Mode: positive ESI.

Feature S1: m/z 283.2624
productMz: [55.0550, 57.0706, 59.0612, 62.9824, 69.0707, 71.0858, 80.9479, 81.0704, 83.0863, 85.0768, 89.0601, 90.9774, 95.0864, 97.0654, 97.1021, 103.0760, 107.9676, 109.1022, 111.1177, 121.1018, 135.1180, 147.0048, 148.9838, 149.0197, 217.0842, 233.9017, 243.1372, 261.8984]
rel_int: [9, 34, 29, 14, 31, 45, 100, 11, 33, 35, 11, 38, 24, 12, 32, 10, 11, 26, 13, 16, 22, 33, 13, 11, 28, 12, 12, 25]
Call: Composition C18H35O2+; not identified further. Much of the strong signal is not assigned to this ion. Eluted at 5 s.

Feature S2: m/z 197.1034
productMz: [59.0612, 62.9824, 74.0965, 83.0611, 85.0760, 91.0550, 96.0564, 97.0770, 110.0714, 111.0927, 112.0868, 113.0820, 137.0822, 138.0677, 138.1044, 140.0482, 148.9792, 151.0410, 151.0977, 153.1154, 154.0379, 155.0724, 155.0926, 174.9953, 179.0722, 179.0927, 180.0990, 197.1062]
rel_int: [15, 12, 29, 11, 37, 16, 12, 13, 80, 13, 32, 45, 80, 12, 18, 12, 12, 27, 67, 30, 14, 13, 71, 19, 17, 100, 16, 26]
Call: C8H13N4O2+; most likely C8H12N4O2 as [M+H]+. No structure assigned. Eluted at 7 s.
Annotated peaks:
m/z 59.0612 C2H7N2+
m/z 83.0611 C4H7N2+
m/z 85.0760 C4H9N2+
m/z 96.0564 C4H6N3+
m/z 97.0770 C5H9N2+
m/z 110.0714 C5H8N3+ (C3H5NO2 lost)
m/z 111.0927 C6H11N2+ (C2H2N2O2 lost)
m/z 112.0868 C5H10N3+ (C3H3NO2 lost)
m/z 113.0820 C4H9N4+ (C4H4O2 lost)
m/z 137.0822 C6H9N4+ (C2H4O2 lost)
m/z 151.0977 C7H11N4+ (CH2O2 lost)
m/z 155.0926 C6H11N4O+ (C2H2O lost)
m/z 179.0927 C8H11N4O+ (H2O lost)

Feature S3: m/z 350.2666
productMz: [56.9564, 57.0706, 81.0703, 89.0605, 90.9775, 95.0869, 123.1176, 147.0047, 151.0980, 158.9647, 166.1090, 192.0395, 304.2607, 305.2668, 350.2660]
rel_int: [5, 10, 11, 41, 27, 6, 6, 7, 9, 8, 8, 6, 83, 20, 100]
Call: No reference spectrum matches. No formula scored well. Neutral losses: CH2O2 to 304.2607. Eluted at 15 s.

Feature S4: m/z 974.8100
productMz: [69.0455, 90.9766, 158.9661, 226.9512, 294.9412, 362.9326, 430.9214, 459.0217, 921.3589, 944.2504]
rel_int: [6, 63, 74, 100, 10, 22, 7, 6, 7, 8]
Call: Probably not a sample metabolite as such: salt cluster ion, C14H10O24F6Na13+. Eluted at 18 s.

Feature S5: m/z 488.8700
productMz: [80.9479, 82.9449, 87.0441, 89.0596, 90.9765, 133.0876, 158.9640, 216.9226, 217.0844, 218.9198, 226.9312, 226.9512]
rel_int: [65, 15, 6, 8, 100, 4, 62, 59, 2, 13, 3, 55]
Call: Likely inorganic or metal-containing ion. Eluted at 20 s.

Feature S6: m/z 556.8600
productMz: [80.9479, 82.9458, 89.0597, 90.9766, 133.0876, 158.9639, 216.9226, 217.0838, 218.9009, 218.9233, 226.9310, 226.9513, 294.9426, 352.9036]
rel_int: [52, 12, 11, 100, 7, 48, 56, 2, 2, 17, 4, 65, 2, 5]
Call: Likely inorganic or metal-containing ion. Eluted at 20 s.

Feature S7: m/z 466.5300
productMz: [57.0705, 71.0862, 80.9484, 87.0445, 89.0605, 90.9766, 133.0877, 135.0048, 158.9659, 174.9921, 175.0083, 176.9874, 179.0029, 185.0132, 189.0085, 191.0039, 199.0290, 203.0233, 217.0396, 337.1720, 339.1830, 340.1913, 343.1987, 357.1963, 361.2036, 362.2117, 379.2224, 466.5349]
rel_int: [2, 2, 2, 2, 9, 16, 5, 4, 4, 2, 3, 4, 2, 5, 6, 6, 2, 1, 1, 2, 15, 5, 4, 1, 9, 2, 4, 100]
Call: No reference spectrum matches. No formula scored well. Eluted at 20 s.

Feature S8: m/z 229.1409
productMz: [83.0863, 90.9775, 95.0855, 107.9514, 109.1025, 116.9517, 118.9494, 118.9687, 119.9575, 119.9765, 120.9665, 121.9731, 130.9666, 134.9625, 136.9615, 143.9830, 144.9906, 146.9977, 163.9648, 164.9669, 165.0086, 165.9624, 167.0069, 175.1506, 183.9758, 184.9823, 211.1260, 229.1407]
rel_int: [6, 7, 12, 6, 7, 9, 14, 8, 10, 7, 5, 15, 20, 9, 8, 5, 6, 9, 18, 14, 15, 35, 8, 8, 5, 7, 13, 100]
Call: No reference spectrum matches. No formula scored well. Eluted at 22 s.

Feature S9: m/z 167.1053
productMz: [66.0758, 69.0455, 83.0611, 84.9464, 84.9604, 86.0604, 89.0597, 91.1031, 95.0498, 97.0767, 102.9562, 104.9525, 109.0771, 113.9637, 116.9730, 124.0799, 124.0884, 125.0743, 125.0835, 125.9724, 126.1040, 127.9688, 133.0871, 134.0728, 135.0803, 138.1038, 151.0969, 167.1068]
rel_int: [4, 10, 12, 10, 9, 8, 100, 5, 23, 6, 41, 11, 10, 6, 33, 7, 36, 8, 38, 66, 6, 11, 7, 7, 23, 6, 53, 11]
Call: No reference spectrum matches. No formula scored well. Neutral losses: CH4O to 135.0803, C6H6 to 89.0597. Eluted at 22 s.

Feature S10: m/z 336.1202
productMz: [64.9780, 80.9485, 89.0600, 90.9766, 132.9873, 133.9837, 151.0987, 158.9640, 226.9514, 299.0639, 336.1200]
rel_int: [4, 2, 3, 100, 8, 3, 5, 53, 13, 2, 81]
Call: Composition C18H19NNaO4+; not identified further. Another ion of the same compound would help confirm this. Much of the strong signal is not assigned to this ion. Eluted at 23 s.

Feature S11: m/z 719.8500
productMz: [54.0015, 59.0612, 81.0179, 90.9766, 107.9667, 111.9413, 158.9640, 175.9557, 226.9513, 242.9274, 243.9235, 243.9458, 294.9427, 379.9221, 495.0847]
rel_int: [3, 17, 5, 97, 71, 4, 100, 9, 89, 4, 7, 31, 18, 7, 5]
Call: Probably not a sample metabolite as such: salt cluster ion, C9H9NO21Na11+. Eluted at 29 s.

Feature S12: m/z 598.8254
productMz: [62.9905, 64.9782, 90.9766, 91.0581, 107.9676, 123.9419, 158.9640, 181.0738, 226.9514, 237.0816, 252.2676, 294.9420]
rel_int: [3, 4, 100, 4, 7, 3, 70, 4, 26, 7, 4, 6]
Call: Likely inorganic or metal-containing ion. Eluted at 29 s.

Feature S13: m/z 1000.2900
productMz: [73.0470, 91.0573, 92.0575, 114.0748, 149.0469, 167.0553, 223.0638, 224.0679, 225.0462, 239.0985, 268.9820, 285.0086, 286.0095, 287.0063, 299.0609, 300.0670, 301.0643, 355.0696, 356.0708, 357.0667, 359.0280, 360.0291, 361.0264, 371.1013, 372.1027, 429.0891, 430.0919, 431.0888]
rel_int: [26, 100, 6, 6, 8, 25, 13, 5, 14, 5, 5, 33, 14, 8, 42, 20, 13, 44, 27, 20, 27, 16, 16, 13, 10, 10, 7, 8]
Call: Likely siloxane background ion. Eluted at 34 s.

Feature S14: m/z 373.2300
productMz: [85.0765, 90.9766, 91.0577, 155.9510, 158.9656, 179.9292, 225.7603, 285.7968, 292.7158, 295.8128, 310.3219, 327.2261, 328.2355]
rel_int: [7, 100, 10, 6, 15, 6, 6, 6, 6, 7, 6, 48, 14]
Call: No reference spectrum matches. No formula scored well. Neutral losses: CH2O2 to 327.2261. Eluted at 41 s.

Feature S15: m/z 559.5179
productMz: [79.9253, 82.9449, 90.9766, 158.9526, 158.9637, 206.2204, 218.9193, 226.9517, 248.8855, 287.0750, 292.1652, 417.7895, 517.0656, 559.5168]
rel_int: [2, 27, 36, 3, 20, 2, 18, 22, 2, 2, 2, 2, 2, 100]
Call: Likely inorganic or metal-containing ion. Eluted at 42 s.

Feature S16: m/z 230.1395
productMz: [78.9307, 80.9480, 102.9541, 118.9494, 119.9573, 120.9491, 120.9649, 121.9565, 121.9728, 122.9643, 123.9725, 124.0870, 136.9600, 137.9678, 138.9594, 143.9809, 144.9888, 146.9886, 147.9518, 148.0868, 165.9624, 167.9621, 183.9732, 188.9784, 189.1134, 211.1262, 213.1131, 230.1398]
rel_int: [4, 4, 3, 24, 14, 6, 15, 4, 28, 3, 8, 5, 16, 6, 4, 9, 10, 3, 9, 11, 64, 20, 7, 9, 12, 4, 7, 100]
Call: Tentative composition C12H16N5+. The call may need more than this one scan. Much of the strong signal is not assigned to this ion. Eluted at 43 s.

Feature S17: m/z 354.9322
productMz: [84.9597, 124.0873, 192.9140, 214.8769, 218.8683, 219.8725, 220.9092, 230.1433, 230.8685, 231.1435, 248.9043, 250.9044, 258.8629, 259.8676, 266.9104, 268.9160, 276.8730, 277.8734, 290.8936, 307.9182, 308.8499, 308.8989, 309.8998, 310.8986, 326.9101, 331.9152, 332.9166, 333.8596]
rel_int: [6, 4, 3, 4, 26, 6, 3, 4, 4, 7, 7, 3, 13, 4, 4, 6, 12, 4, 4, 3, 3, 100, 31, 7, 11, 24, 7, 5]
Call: Likely inorganic or metal-containing ion. Eluted at 45 s.

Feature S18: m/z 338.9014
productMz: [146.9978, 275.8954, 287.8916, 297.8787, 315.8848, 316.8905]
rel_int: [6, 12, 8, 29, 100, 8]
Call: Likely inorganic or metal-containing ion. Eluted at 101 s.

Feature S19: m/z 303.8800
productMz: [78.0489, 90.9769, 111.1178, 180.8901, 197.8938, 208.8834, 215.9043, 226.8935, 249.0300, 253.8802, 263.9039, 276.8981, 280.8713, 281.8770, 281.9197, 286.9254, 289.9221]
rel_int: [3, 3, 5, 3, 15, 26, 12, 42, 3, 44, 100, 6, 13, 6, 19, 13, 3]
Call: Likely inorganic or metal-containing ion. Eluted at 112 s.

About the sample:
Acquired on: Q Exactive
Preparation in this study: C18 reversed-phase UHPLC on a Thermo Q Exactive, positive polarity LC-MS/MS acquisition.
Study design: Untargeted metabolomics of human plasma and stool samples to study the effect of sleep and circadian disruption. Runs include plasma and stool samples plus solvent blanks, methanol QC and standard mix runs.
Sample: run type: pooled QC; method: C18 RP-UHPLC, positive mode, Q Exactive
Title: ONR HumanStudy
Keywords: Sleep
